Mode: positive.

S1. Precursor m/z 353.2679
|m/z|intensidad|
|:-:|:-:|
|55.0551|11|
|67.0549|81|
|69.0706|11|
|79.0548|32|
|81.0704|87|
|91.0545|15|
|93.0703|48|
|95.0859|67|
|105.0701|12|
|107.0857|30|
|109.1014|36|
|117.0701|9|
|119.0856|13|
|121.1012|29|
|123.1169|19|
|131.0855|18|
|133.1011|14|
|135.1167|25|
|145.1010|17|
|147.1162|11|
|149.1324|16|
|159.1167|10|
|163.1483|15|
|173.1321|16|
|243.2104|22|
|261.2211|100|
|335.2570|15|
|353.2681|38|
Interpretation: A weak lead: MG 18:3, C21H36O4, [M+H]+. Estimated probability 0.57. Energy setting: 27.5.

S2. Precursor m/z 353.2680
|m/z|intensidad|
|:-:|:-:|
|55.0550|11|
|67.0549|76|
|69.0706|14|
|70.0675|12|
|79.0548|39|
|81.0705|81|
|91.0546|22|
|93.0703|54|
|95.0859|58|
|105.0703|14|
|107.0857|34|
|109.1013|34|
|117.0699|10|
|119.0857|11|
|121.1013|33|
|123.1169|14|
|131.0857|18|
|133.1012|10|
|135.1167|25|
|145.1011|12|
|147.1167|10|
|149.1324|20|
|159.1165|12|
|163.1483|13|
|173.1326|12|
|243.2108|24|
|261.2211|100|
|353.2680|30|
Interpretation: A weak lead: MG 18:3, C21H36O4, [M+H]+. Estimated probability 0.57. Energy setting: 27.5.

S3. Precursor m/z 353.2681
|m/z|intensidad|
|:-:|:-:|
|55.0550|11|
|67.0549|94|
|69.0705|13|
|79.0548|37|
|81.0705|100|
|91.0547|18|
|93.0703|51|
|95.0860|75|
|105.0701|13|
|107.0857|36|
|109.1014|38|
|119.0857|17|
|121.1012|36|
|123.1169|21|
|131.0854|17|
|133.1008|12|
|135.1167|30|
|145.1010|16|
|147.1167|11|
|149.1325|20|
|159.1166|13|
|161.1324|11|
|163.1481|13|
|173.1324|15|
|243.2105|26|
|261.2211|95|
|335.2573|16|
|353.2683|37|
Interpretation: A weak lead: MG 18:3, C21H36O4, [M+H]+. Estimated probability 0.57. Energy setting: 27.5.

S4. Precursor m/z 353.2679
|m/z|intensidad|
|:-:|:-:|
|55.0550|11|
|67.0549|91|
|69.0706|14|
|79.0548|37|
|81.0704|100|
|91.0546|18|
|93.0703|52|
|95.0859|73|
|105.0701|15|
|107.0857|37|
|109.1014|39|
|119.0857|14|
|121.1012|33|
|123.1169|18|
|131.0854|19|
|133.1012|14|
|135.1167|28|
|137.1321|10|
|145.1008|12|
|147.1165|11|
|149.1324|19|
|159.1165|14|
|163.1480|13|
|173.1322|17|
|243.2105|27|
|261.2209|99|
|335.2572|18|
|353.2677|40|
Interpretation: A weak lead: MG 18:3, C21H36O4, [M+H]+. Estimated probability 0.57. Energy setting: 27.5.

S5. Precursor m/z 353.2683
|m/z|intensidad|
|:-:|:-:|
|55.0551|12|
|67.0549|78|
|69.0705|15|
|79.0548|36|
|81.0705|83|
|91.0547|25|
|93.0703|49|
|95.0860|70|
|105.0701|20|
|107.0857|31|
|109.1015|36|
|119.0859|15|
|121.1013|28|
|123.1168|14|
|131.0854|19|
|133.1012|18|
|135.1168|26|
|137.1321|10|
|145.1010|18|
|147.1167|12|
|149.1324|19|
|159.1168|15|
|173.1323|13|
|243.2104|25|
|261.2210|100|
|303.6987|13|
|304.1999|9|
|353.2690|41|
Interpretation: A weak lead: MG 18:3, C21H36O4, [M+H]+. Estimated probability 0.57. Energy setting: 27.5.

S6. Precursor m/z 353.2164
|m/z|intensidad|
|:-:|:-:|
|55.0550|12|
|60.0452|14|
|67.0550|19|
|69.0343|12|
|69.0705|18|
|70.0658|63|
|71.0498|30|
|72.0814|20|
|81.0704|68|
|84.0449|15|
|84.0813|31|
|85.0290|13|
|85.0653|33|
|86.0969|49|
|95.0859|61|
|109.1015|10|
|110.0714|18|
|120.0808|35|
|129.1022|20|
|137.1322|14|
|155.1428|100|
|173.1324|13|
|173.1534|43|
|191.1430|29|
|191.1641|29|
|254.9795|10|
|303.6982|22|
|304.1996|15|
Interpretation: Losses from the precursor: C6H10O5 to 191.1641, C6H12O6 to 173.1534. Low-mass fragments fit 120.0808 C8H10N+, 95.0859 C7H11+, 86.0969 C5H12N+, 81.0704 C6H9+, 70.0658 C4H8N+. Energy setting: 27.5.

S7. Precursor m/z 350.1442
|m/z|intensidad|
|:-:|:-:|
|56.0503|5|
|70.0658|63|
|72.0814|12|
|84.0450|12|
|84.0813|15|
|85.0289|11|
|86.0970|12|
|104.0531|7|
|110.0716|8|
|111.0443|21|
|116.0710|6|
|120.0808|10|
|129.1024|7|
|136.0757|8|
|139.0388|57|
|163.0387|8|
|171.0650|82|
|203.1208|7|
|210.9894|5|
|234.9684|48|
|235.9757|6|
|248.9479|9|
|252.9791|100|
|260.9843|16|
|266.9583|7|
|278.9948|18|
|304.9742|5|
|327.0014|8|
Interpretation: Ion formula C14H24NO9+; adduct and structure open. Likely class: Organooxygen compounds. Estimated probability 0.97. Energy setting: 27.5.

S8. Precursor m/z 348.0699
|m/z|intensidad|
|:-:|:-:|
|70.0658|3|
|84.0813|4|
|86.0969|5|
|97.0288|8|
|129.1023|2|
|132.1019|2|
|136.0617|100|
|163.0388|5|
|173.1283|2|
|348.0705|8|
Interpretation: [M+H]+ of C10H14N5O7P, probably adenosine 5'-monophosphate, Nc1ncnc2c1ncn2C1OC(COP(=O)(O)O)C(O)C1O. Likely class: Purine nucleotides. Estimated probability 0.77. Energy setting: 27.5.
Possible structures for C10H14N5O7P [M+H]+ (probability): adenosine 5'-monophosphate, Nc1ncnc2c1ncn2C1OC(COP(=O)(O)O)C(O)C1O: 0.77 | 2'-Adenylic acid, Nc1ncnc2c1ncn2C1OC(CO)C(O)C1OP(=O)(O)O: 0.05 | 3'-AMP, Nc1ncnc2c1ncn2C1OC(CO)C(OP(=O)(O)O)C1O: 0.04 | 7-(5-O-phosphono-ribofuranosyl)-7H-purin-2-amine, N=c1nc2ncn(C3OC(COP(=O)(O)O)C(O)C3O)c2c[nH]1: 0.03 | something else: 0.11

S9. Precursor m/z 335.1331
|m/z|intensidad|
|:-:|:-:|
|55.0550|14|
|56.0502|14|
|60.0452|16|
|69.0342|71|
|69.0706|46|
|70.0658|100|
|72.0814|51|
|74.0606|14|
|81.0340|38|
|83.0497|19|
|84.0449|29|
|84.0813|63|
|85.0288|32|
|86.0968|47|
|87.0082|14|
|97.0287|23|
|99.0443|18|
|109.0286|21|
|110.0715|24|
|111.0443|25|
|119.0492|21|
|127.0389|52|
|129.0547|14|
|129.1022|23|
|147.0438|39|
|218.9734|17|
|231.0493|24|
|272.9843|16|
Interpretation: Low-mass fragments fit 86.0968 C5H12N+, 84.0813 C5H10N+, 72.0814 C4H10N+, 70.0658 C4H8N+, 69.0342 C4H5O+. Energy setting: 27.5.

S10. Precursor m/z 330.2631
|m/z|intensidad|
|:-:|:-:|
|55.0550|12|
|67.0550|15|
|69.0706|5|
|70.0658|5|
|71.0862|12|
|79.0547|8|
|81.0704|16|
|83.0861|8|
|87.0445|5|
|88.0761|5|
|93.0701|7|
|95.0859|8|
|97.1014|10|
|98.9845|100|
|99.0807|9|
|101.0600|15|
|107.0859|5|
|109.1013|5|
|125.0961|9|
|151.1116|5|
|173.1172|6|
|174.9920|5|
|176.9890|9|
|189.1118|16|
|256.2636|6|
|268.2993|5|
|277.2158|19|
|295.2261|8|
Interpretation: Ion C18H36NO4+, likely [M+NH4]+ of C18H32O4; structure open. Estimated probability 0.92. Energy setting: 27.5.

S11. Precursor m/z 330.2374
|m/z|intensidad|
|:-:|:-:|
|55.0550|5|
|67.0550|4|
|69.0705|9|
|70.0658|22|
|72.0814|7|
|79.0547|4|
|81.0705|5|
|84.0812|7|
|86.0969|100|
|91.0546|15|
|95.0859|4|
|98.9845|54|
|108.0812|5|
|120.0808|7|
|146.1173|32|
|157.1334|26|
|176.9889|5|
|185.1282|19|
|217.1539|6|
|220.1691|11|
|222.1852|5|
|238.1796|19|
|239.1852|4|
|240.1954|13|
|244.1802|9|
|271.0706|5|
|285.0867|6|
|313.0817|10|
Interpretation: Best ion formula, uncertain: C16H32N3O4+. The call may need more than this one scan. Estimated probability 0.63. Energy setting: 27.5.

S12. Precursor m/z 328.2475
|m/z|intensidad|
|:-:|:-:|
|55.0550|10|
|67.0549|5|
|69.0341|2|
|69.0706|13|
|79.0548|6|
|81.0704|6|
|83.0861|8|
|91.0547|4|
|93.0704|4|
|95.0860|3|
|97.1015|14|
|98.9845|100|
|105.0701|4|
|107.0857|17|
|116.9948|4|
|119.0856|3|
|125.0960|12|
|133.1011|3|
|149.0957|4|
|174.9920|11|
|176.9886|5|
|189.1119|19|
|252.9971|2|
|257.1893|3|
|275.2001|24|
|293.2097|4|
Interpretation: Ion formula C18H34NO4+; adduct and structure open. Some main peaks are unassigned, so the spectrum may be mixed. Energy setting: 27.5.

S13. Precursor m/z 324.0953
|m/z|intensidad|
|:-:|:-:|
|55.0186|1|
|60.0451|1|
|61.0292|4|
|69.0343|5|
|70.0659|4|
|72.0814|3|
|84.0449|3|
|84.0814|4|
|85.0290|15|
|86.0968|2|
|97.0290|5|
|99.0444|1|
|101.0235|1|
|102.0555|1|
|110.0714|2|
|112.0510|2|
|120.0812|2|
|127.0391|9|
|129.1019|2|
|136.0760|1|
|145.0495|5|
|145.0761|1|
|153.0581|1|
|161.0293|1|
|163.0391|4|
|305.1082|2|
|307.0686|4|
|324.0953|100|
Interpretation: Tentative formulas, best first: C10H19N3O7P+ (score 0.65, explains 96%); C15H15N3NaO4+ (score 0.26, explains 96%). Losses from the precursor: NH3 to 307.0686. Low-mass fragments fit 97.0290 C5H5O2+, 85.0290 C4H5O2+, 70.0659 C4H8N+, 69.0343 C4H5O+, 61.0292 C2H5O2+. Energy setting: 27.5.

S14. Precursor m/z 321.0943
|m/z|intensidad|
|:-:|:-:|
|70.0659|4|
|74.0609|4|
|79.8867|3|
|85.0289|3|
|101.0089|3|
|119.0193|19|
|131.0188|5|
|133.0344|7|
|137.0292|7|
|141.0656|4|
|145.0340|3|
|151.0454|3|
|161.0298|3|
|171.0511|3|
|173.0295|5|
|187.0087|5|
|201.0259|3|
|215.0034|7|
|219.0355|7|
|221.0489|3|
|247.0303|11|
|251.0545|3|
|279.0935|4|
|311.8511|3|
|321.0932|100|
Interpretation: Low-mass fragments fit 141.0656 C6H9N2O2+, 85.0289 C4H5O2+, 74.0609 C3H8NO+, 70.0659 C4H8N+. Energy setting: 27.5.

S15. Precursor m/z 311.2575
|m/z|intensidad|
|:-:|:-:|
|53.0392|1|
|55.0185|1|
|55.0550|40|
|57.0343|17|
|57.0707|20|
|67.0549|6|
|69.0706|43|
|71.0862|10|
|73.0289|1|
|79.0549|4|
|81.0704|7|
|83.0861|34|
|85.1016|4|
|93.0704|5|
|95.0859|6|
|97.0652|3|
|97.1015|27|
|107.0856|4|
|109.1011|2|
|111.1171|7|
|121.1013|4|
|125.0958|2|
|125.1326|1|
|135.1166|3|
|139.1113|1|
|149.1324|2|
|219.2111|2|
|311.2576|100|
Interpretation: A weak lead: MG 16:1, C19H36O4, [M+H-H2O]+. Estimated probability 0.52. Energy setting: 27.5.

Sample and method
Organism listed for the study: Carica papaya
Mass spectrometer: Q Exactive
Project: Reference metabolome of Carica papaya, several tissues, redundant spectra removed
